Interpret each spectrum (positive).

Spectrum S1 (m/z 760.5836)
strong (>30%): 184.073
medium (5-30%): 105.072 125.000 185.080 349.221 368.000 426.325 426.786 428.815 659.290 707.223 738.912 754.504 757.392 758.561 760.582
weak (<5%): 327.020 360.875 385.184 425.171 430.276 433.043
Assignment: Composition C42H83NO8P+; not identified further. RT = 10.7 min

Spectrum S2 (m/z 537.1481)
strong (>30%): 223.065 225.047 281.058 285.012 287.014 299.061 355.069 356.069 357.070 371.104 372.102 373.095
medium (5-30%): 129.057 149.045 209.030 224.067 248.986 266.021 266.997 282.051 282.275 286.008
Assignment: Reads as siloxane background ion. RT = 10.9 min

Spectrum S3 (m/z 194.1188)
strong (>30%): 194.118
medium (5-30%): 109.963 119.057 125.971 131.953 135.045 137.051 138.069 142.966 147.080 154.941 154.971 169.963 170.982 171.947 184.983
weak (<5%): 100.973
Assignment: Tentative composition C11H16NO2+. This spectrum alone may not be enough to confirm it. RT = 11.4 min

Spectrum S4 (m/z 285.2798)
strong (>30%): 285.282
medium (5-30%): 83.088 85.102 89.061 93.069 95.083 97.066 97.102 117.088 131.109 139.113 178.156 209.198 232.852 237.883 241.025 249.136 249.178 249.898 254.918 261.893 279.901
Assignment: A weak lead: FA 18:0, C18H36O2, [M+H]+. RT = 11.6 min

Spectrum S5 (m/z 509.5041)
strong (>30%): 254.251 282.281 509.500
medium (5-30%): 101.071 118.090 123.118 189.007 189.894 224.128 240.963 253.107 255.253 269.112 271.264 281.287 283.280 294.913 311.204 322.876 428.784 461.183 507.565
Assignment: No annotation. RT = 12.2 min

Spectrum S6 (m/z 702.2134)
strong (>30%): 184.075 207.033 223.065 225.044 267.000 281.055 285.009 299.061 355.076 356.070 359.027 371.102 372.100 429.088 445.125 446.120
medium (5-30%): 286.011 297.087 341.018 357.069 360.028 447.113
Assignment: Reads as siloxane background ion. This scan alone may not settle the call. RT = 12.4 min

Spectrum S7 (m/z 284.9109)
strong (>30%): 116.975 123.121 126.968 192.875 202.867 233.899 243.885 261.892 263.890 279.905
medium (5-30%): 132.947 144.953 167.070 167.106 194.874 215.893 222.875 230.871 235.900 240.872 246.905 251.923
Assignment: Reads as inorganic or metal-containing ion. RT = 12.7 min

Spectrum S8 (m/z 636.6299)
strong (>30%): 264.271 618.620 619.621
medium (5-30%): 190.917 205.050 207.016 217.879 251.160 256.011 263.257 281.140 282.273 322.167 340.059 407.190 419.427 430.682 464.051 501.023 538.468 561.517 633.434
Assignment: Likely formula C41H81NO3 ([M+H]+, ion C41H82NO3+). RT = 12.9 min

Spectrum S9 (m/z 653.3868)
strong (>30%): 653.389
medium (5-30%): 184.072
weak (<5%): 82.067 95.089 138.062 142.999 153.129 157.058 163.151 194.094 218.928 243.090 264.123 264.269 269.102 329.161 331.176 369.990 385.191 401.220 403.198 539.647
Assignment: No confident match or formula. RT = 13.0 min

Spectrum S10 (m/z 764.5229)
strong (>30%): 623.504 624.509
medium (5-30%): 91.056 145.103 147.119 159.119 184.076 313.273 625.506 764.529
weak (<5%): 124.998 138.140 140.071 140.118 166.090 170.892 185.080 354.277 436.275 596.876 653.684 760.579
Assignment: Composition C43H75NO8P+; not identified further. RT = 13.1 min

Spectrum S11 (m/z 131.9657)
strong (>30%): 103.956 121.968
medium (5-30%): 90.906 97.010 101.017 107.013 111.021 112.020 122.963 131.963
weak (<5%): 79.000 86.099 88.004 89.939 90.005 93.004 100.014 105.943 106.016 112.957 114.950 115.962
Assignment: Reads as inorganic or metal-containing ion. RT = 13.3 min

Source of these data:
Source: Mus musculus
Instrument: maXis 4G
Study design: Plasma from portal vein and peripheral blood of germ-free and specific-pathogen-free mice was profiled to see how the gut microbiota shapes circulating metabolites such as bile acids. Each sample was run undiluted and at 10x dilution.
This injection: dose: 10x dilution; material: peripheral blood plasma; extract: methanol; setting: germ-free
Data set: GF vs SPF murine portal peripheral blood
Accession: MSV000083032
